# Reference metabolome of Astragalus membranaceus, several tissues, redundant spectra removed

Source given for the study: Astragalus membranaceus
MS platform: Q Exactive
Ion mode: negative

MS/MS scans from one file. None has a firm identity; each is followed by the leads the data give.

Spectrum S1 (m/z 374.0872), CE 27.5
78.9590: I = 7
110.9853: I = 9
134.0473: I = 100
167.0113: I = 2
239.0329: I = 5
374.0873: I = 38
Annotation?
Tentatively CCOP(=O)(O)OCC1OC(n2cnc3c(N)ncnc32)C(O)C1O or a related isomer (C12H18N5O7P, [M-H]-). Likely class: Purine nucleotides. Confidence 0.51.
Annotated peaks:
- 78.9590: O3P-
- 110.9853: CH4O4P-
- 134.0473: C5H4N5-
- 239.0329: C7H12O7P-
- 374.0873: precursor
Possible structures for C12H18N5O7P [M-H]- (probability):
- CCOP(=O)(O)OCC1OC(n2cnc3c(N)ncnc32)C(O)C1O 15%
- CCOP(=O)(O)OC1C(CO)OC(n2cnc3c(N)ncnc32)C1O (in silico) 11%
- CCOP(=O)(O)OC1C(O)C(CO)OC1n1cnc2c(N)ncnc21 (in silico) 4%
- other 70%

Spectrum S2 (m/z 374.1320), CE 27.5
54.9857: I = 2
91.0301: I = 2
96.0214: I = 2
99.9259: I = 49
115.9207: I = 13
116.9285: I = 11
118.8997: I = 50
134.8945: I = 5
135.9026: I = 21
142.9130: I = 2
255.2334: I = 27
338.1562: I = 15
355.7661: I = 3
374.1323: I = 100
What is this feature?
Precursor loses HCl to 338.1562. Small ions: 91.0301 C5H3N2-.

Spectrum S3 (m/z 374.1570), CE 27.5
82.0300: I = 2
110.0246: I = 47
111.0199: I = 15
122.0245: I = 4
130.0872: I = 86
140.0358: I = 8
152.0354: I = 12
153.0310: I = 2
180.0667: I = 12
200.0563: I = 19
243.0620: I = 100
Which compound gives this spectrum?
Tentative composition C15H24N3O8-. Confidence 0.51.
Annotated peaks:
- 110.0246: C5H4NO2-
- 111.0199: C4H3N2O2-
- 130.0872: C6H12NO2-
- 140.0358: C6H6NO3-
- 152.0354: C7H6NO3-
- 180.0667: C9H10NO3-
- 200.0563: C8H10NO5-
- 243.0620: C9H11N2O6-

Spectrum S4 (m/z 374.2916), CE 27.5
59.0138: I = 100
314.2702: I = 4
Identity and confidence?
The ion is C20H40NO5-. Confidence 0.98.
Annotated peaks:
- 59.0138: C2H3O2-

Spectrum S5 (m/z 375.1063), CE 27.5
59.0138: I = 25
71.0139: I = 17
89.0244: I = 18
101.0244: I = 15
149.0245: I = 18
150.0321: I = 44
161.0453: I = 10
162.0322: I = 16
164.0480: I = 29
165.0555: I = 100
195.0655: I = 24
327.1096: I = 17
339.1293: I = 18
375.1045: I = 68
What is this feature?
Precursor loses HCl to 339.1293. Small ions: 101.0244 C4H5O3-, 89.0244 C3H5O3-, 71.0139 C3H3O2-, 59.0138 C2H3O2-. Possible markers: 89.0244 (lactate).

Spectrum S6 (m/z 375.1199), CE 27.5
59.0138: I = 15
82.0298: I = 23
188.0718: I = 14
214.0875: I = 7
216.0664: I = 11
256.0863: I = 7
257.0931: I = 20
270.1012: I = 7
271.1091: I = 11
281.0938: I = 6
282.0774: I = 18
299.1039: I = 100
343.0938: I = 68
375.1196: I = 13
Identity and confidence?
Precursor loses CH4O to 343.0938. Formula candidates: C18H19N2O7-, score 0.86. Top candidate: [M-H]- of C18H20N2O7. Under C18H19N2O7-: assigned ions: 343.0938 C17H15N2O6-, 299.1039 C16H15N2O4-, 282.0774 C16H12NO4-, 281.0938 C16H13N2O3-, 271.1091 C15H15N2O3-, 257.0931 C14H13N2O3-, 216.0664 C12H10NO3-, 214.0875 C13H12NO2-, 188.0718 C11H10NO2-, 82.0298 C4H4NO-, 59.0138 C2H3O2-.

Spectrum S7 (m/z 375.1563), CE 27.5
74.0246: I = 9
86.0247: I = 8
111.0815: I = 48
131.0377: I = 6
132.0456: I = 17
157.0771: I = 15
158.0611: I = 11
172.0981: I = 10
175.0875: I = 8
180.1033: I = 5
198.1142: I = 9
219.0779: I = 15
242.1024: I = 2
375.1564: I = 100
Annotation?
Tentative composition C19H23N2O6-. Likely class: Carboxylic acids and derivatives. Confidence 0.82.
Annotated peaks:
- 74.0246: C2H4NO2-
- 86.0247: C3H4NO2-
- 111.0815: C7H11O-
- 131.0377: C8H5NO-•
- 132.0456: C8H6NO-
- 157.0771: C10H9N2-
- 158.0611: C10H8NO-
- 172.0981: C8H14NO3-
- 175.0875: C10H11N2O-
- 180.1033: C10H14NO2-
- 198.1142: C10H16NO3-
- 219.0779: C11H11N2O3-
- 375.1564: precursor

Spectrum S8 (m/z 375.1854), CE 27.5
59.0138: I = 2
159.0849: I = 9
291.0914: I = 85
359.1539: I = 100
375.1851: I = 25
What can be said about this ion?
Formula candidates: C18H31O6S-, score 0.56. Top candidate: [M-H]- of C18H32O6S. Under C18H31O6S-: main product ions: 359.1539 C17H27O6S-, 291.0914 C12H19O6S-, 159.0849 C8H15OS-.

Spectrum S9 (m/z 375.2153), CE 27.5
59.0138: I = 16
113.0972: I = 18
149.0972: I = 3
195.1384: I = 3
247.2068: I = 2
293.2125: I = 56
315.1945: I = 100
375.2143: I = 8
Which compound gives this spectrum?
Precursor loses C2H4O2 to 315.1945. Small ions: 113.0972 C7H13O-, 59.0138 C2H3O2-.

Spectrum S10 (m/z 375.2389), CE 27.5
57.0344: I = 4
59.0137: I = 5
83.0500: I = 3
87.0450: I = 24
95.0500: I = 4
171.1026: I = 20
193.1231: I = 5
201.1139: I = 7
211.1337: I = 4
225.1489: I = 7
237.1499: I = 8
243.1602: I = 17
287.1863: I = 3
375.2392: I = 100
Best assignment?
Tentative composition C19H35O7-. Confidence 0.87.
Annotated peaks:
- 57.0344: C3H5O-
- 59.0137: C2H3O2-
- 83.0500: C5H7O-
- 87.0450: C4H7O2-
- 95.0500: C6H7O-
- 171.1026: C9H15O3-
- 193.1231: C12H17O2-
- 201.1139: C10H17O4-
- 211.1337: C12H19O3-
- 243.1602: C13H23O4-
- 287.1863: C15H27O5- (loss of C4H8O2)
- 375.2392: precursor

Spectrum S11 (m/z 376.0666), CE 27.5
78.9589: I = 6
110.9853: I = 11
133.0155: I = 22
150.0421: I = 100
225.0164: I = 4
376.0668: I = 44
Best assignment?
Tentatively COP(=O)(O)OC1C(CO)OC(n2cnc3c(=O)[nH]c(N)nc32)C1O or a related isomer (C11H16N5O8P, [M-H]-). Likely class: Purine nucleotides. Confidence 0.51.
Annotated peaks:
- 78.9589: O3P-
- 110.9853: CH4O4P-
- 150.0421: C5H4N5O-
- 376.0668: precursor
Possible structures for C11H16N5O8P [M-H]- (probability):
- COP(=O)(O)OC1C(CO)OC(n2cnc3c(=O)[nH]c(N)nc32)C1O 21%
- COP(=O)(O)OCC1OC(n2cnc3c(=O)[nH]c(N)nc32)C(O)C1O 9%
- other 70%

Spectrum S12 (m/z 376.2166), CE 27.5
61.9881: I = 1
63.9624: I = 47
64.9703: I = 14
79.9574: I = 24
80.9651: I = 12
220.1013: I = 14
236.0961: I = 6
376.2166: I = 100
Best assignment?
Tentative composition C18H34NO5S-. Confidence 0.73.
Annotated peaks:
- 64.9703: HO2S-
- 80.9651: HO3S-
- 220.1013: C9H18NO3S-
- 236.0961: C9H18NO4S-
- 376.2166: precursor

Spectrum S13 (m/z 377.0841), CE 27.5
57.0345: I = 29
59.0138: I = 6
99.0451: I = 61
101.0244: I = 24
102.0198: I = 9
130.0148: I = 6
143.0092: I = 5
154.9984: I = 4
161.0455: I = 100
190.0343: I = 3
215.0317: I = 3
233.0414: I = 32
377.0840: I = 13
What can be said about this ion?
Formula candidates: C13H17N2O11-, score 0.73. Top candidate: [M-H]- of C13H18N2O11. Under C13H17N2O11-: peaks explained: 233.0414 C7H9N2O7-, 161.0455 C6H9O5-, 143.0092 C4H3N2O4-, 130.0148 C4H4NO4-, 102.0198 C3H4NO3-, 101.0244 C4H5O3-, 99.0451 C5H7O2-, 59.0138 C2H3O2-, 57.0345 C3H5O-.

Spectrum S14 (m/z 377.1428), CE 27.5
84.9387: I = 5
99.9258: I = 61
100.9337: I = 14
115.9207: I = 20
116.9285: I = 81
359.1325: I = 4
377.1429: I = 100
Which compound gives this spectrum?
Likely iron adduct ion: FeC16H32NO3Cl-. Confidence 0.59.

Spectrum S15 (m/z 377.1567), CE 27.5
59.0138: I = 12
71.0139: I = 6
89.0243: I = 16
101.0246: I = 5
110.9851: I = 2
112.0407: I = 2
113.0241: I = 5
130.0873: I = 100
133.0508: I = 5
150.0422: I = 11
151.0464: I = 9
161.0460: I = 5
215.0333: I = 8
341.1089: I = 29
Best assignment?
Small ions: 130.0873 C6H12NO2-, 101.0246 C4H5O3-, 89.0243 C3H5O3-, 71.0139 C3H3O2-, 59.0138 C2H3O2-. Possible markers: 89.0243 (lactate).
